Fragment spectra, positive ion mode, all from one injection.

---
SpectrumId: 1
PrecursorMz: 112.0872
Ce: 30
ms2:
  70.0659: 100  # C4H8N+ loss of CH2N2
  96.0812: 40
  95.0608: 27  # C5H7N2+ loss of NH3
  112.0871: 12  # precursor
  58.0660: 6  # C3H8N+ loss of C2H2N2
  72.0815: 6  # C4H10N+ loss of CN2
  83.0609: 3
  68.0502: 3
  55.0551: 3
  71.0692: 3
  56.0504: 3
  84.0813: 3
  97.0765: 3
  110.0604: 3
  94.0655: 3
  93.0703: 2
  69.0707: 2
Best ion formula, uncertain: C5H10N3+. The call may need more than this one scan. Confidence 0.68. It comes off at 17.7 min.

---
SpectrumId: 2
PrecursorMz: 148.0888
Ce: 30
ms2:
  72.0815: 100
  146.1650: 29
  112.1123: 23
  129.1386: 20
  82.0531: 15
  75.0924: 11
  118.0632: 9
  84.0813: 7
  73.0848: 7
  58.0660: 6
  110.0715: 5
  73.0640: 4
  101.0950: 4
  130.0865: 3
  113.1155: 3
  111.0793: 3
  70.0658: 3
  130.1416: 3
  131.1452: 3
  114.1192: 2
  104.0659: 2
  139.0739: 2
Small ions: 112.1123 C7H14N+, 84.0813 C5H10N+, 72.0815 C4H10N+, 58.0660 C3H8N+. The spectrum may be mixed. It comes off at 17.9 min.

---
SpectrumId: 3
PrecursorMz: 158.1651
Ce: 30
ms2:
  141.0004: 100
  72.0815: 68  # C4H10N+ loss of C4H10N2
  95.0496: 60
  53.0395: 48  # C4H5+
  89.1078: 46  # C4H13N2+ loss of C4H7N
  105.0450: 43
  100.0760: 39
  113.1075: 39  # C6H13N2+ loss of C2H7N
  70.0659: 29  # C4H8N+ loss of C4H12N2
  84.0813: 25  # C5H10N+ loss of C3H10N2
  85.0766: 13  # C4H9N2+ loss of C4H11N
  98.0968: 12  # C6H12N+ loss of C2H8N2
  116.1072: 12
  158.1649: 12  # precursor
  115.1231: 11  # C6H15N2+ loss of C2H5N
  114.0915: 7
  156.1494: 7
  58.0660: 6  # C3H8N+
  142.0975: 6
  142.0039: 6
  112.0759: 5
  112.1125: 5  # C7H14N+ loss of CH6N2
Ion formula C8H20N3+; adduct and structure open. Confidence 0.92. The spectrum may be mixed. It comes off at 17.6 min.

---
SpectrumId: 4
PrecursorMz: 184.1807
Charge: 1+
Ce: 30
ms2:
  113.1075: 100  # C6H13N2+ loss of C4H9N
  72.0815: 65  # C4H10N+
  141.1385: 52  # C8H17N2+ loss of C2H5N
  139.1230: 30  # C8H15N2+ loss of C2H7N
  74.0971: 30  # C4H12N+
  184.1807: 22  # precursor
  123.1170: 14  # C9H15+ loss of CH7N3
  70.0659: 13  # C4H8N+
  114.0916: 11
  98.0969: 11  # C6H12N+ loss of C4H10N2
  123.0806: 9
  140.1433: 9  # C9H18N+ loss of CH4N2
  96.0812: 9  # C6H10N+ loss of C4H12N2
  125.0597: 8
  114.1109: 7
  165.0910: 7
  69.0706: 7  # C5H9+
  105.0338: 7
  97.0653: 6
  121.1012: 6
  111.0919: 6  # C6H11N2+ loss of C4H11N
  139.0865: 6
C10H22N3+; most likely C10H21N3 as [M+H]+. No structure assigned. Confidence 0.75. It comes off at 17.6 min.

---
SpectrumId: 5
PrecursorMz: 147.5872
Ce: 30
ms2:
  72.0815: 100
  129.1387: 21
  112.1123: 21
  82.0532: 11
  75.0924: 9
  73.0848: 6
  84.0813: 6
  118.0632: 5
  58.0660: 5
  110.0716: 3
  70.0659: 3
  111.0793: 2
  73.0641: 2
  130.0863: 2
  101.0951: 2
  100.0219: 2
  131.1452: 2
Unassigned. It comes off at 17.9 min.

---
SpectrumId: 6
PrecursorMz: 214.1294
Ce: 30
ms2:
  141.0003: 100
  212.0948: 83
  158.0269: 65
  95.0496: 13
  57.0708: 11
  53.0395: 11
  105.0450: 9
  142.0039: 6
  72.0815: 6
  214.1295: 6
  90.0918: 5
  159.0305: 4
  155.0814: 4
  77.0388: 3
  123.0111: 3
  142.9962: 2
Best ion formula, uncertain: C8H16N5O2+. The call may need more than this one scan. Much of the strong signal is not assigned to this ion. The spectrum may be mixed. It comes off at 17.8 min.

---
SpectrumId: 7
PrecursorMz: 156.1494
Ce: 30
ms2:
  141.0003: 100
  113.1075: 87  # C6H13N2+ loss of C2H5N
  85.0766: 62  # C4H9N2+ loss of C4H9N
  95.0495: 58
  156.1494: 52  # precursor
  72.0815: 51  # C4H10N+ loss of C4H8N2
  53.0395: 44  # C4H5+
  105.0450: 36
  96.0811: 19  # C6H10N+ loss of C2H8N2
  89.1078: 10  # C4H13N2+ loss of C4H5N
  70.0659: 10  # C4H8N+ loss of C4H10N2
  110.0714: 10
  84.0813: 8  # C5H10N+ loss of C3H8N2
  111.0807: 8
  97.0651: 8
  99.0445: 7
  112.0760: 7
  109.1014: 6
  58.0660: 6  # C3H8N+ loss of C5H10N2
  114.0914: 5
  139.0754: 5
  110.0967: 5  # C7H12N+ loss of CH6N2
Best ion formula, uncertain: C8H18N3+. Confidence 0.80. It comes off at 17.6 min.

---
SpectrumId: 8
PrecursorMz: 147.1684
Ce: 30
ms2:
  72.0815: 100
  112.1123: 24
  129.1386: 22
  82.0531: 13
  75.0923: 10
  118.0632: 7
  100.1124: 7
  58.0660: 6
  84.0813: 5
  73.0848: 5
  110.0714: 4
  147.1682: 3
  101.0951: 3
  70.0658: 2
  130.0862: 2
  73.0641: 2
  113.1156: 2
[M+H]+ of C7H19N3, probably spermidine, NCCCCNCCCN. Likely class: Organonitrogen compounds. What was isolated is the M+1 isotope of that ion. Confidence 0.89. The spectrum may be mixed. It comes off at 17.9 min.

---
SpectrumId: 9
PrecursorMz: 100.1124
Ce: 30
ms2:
  56.0503: 100  # C3H6N+ loss of C3H8
  55.0551: 45  # C4H7+ loss of C2H7N
  100.1124: 40  # precursor
  82.0657: 28
  58.0660: 19  # C3H8N+ loss of C3H6
  72.0815: 16  # C4H10N+ loss of C2H4
  83.0497: 11
  59.0500: 11
  83.0861: 9  # C6H11+ loss of NH3
C6H14N+; most likely C6H13N as [M+H]+. No structure assigned. Confidence 0.88. The spectrum may be mixed. It comes off at 17.6 min.

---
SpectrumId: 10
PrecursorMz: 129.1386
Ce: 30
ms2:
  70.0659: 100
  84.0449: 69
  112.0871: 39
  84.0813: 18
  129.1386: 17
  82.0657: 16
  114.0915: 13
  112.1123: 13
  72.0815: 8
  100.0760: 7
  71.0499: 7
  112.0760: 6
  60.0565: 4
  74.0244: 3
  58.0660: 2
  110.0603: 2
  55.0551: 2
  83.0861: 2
C7H17N2+; most likely C7H16N2 as [M+H]+. No structure assigned. It comes off at 17.8 min.

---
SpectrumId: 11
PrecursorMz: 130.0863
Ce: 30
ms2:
  70.0659: 100  # C4H8N+ loss of C2H4O2
  84.0449: 91  # C4H6NO+ loss of C2H6O
  114.0915: 70
  86.0969: 42  # C5H12N+ loss of CO2
  112.0871: 37
  72.0815: 29  # C4H10N+ loss of C2H2O2
  84.0813: 17  # C5H10N+ loss of CH2O2
  112.1123: 13
  130.0863: 12  # precursor
  82.0657: 12  # C5H8N+ loss of CH4O2
  72.0451: 9  # C3H6NO+ loss of C3H6O
  128.0709: 9
  71.0499: 7  # C4H7O+ loss of C2H5NO
  112.0760: 6  # C6H10NO+ loss of H2O
  60.0565: 5
  100.0760: 5  # C5H10NO+ loss of CH2O
  85.0483: 5
  74.0243: 5  # C2H4NO2+ loss of C4H8
  71.0692: 4
  113.0905: 3
  88.0762: 3
  83.0861: 2
C6H12NO2+; most likely C6H11NO2 as [M+H]+. No structure assigned. Confidence 0.87. The spectrum may be mixed. It comes off at 17.6 min.

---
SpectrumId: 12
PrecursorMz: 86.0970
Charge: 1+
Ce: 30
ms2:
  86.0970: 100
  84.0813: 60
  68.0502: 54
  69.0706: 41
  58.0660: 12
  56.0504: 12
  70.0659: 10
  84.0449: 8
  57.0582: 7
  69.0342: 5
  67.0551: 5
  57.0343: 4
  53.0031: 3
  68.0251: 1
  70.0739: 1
C5H12N+; most likely C5H11N as [M+H]+. No structure assigned. It comes off at 17.6 min.

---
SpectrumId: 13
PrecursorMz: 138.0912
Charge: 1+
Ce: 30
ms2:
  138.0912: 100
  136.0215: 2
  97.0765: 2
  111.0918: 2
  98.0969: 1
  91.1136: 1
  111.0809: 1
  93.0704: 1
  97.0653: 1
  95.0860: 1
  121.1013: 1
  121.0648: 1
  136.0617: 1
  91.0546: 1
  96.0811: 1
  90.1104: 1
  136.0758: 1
Ion formula C8H12NO+; adduct and structure open. It comes off at 17.8 min.

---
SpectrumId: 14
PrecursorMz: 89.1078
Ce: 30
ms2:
  72.0815: 100  # C4H10N+ loss of NH3
  73.0848: 5
  70.0659: 2
C4H13N2+; most likely C4H12N2 as [M+H]+. No structure assigned. Likely class: Organonitrogen compounds. Confidence 0.81. It comes off at 17.7 min.
Possible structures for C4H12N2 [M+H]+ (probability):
  Putrescine, NCCCCN 0.16
  1,1-Dimethylethylenediamine, CN(C)CCN 0.05
  N-Ethylethylenediamine, CCNCCN 0.03
  none of these 0.76

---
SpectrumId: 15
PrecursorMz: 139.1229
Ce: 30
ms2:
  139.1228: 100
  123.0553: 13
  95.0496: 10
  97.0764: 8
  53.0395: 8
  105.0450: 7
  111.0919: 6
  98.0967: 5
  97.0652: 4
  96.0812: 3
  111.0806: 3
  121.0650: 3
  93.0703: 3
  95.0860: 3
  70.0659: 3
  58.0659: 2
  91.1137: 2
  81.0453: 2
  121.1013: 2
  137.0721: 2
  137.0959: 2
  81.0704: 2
Best ion formula, uncertain: C8H15N2+. It comes off at 17.6 min.

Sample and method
Source: Mus musculus gut microbiota
MS platform: Thermo Q Exactive Orbitrap
Dose: 4 g/L
Time: 24 h
Treatment: 13C-cellulose
Material: culture medium of fecal microbiota
Method: HILIC positive mode
Sample metadata: chromatography: HILIC; SeQuant ZIC-HILIC (150 x 2.1mm, 5um)
Title: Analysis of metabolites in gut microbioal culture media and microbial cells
